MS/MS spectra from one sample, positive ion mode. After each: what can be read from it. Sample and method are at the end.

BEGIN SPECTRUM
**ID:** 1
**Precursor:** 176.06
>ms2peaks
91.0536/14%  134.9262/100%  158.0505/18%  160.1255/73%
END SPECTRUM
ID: Reads as inorganic or metal-containing ion. A better scan would help confirm this. RT = 951 s

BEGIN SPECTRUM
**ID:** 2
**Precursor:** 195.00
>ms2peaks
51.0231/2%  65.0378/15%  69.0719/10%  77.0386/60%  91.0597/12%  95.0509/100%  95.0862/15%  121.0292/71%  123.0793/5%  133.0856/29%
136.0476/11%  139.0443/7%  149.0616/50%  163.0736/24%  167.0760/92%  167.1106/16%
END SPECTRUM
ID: Formula: undetermined. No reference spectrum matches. RT = 950 s

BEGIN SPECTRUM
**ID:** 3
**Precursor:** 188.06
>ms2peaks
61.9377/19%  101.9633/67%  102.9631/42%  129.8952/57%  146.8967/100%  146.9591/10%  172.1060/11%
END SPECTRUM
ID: Reads as inorganic or metal-containing ion. RT = 948 s

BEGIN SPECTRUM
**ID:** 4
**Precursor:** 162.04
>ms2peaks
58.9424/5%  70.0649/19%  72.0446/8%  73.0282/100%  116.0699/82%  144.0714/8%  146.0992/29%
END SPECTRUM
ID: Formula: undetermined. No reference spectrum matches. RT = 948 s

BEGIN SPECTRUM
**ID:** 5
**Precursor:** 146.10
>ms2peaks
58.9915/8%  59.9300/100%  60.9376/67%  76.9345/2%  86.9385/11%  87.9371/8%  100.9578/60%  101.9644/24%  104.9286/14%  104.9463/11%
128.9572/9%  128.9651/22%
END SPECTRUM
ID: Reads as inorganic or metal-containing ion. RT = 949 s

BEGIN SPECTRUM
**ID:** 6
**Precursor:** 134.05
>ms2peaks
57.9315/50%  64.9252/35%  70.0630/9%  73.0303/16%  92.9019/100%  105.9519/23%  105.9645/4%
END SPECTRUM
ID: Reads as inorganic or metal-containing ion. RT = 949 s

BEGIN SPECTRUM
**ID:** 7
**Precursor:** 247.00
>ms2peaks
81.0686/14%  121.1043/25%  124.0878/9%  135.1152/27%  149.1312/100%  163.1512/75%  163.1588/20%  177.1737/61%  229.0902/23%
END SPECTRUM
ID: Reads as inorganic or metal-containing ion. A better scan would help confirm this. RT = 948 s

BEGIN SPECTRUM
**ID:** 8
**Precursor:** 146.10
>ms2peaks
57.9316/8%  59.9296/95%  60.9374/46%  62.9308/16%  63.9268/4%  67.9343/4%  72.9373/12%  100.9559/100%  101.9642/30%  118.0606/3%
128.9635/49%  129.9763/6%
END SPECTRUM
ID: Reads as inorganic or metal-containing ion. RT = 951 s

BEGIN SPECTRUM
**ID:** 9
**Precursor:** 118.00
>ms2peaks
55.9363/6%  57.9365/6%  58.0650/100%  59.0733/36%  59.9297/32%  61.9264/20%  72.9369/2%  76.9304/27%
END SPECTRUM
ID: Reads as inorganic or metal-containing ion. A better scan would help confirm this. RT = 949 s

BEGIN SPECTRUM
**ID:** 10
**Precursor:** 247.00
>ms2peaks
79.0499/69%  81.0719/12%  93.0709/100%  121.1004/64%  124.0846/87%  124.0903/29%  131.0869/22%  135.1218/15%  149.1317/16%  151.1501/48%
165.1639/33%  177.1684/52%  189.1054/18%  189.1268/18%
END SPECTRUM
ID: Reads as inorganic or metal-containing ion. A better scan would help confirm this. RT = 950 s

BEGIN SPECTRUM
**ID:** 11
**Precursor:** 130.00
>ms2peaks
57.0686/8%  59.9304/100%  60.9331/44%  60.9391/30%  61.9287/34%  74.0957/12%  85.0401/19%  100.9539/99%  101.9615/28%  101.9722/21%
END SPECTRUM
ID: Reads as inorganic or metal-containing ion. RT = 950 s

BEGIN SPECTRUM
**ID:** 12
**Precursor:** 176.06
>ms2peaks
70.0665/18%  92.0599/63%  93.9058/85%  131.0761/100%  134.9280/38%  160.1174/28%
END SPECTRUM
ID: Reads as inorganic or metal-containing ion. A better scan would help confirm this. RT = 948 s

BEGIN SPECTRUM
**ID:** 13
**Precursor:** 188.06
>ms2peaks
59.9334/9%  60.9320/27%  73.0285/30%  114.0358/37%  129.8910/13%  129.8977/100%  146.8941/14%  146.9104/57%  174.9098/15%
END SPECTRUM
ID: Reads as inorganic or metal-containing ion. A better scan would help confirm this. RT = 951 s

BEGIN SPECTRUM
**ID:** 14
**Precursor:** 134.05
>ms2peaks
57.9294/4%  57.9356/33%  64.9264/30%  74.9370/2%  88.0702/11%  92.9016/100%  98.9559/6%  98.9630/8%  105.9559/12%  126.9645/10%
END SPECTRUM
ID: Reads as inorganic or metal-containing ion. RT = 951 s

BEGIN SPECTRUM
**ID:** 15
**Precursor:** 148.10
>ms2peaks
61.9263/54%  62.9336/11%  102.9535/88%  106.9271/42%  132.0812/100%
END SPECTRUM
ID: Reads as inorganic or metal-containing ion. A better scan would help confirm this. RT = 951 s

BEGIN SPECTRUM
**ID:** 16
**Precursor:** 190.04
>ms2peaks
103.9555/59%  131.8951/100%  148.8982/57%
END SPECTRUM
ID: Reads as inorganic or metal-containing ion. A better scan would help confirm this. RT = 951 s

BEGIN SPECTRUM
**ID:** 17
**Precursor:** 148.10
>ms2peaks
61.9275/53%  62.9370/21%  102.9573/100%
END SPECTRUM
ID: Reads as inorganic or metal-containing ion. A better scan would help confirm this. RT = 949 s

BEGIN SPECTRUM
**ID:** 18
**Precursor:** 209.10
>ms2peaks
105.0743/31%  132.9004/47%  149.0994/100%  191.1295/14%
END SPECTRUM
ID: Reads as inorganic or metal-containing ion. A better scan would help confirm this. RT = 950 s

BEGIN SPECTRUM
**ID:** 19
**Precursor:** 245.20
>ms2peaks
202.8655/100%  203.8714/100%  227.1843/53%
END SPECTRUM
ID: Reads as inorganic or metal-containing ion. A better scan would help confirm this. RT = 950 s

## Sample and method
Source: Mus musculus
MS platform: ABI Sciex 5600 TripleTOF
Genotype: wild type
Material: serum
Treatment: untreated control
Run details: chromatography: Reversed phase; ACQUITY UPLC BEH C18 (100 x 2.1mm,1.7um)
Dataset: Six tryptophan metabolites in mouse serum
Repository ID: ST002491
